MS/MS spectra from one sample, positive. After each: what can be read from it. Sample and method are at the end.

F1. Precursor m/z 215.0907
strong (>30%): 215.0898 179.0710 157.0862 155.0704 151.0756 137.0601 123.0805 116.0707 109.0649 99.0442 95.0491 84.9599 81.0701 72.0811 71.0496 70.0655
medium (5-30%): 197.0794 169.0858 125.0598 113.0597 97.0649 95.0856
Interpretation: Ranked ion formulas (unconfirmed): C4H16N4O4P+ (89% of fragment height). Losses from the precursor: H2O to 197.0794, 2 H2O to 179.0710, C2H4O2 to 155.0704, CH2O2 + H2O to 151.0756. Low-mass fragments fit 95.0856 C7H11+, 81.0701 C6H9+, 72.0811 C4H10N+, 70.0655 C4H8N+. Possible markers: 70.0655 (proline immonium). Retention 0.5 min.

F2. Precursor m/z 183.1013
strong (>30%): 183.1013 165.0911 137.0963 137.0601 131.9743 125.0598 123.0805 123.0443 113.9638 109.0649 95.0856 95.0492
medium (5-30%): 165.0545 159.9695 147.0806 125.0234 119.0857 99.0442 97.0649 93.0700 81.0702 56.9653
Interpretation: Losses from the precursor: H2O to 165.0911, CH2O2 to 137.0963, C2H6O to 137.0601, CH2O2 + H2O to 119.0857. Low-mass fragments fit 119.0857 C9H11+, 95.0856 C7H11+, 93.0700 C7H9+, 81.0702 C6H9+. Retention 0.5 min.

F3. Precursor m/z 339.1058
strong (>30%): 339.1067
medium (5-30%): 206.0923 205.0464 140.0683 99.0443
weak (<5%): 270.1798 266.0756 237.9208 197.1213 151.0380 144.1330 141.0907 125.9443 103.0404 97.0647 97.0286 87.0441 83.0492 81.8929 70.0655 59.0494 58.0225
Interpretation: Low-mass fragments fit 87.0441 C4H7O2+, 70.0655 C4H8N+, 59.0494 C3H7O+. Retention 0.5 min.

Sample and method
Species: Homo sapiens
Mass spectrometer: Q Exactive
Study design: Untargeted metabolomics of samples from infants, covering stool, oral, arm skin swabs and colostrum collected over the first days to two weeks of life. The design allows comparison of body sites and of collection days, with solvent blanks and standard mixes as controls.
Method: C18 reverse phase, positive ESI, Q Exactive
Time: day 3
Material: oral cavity swab
Extract: ethanol-water (9:1)
Tags: SEED, untargeted metabolomics, fecal
MassIVE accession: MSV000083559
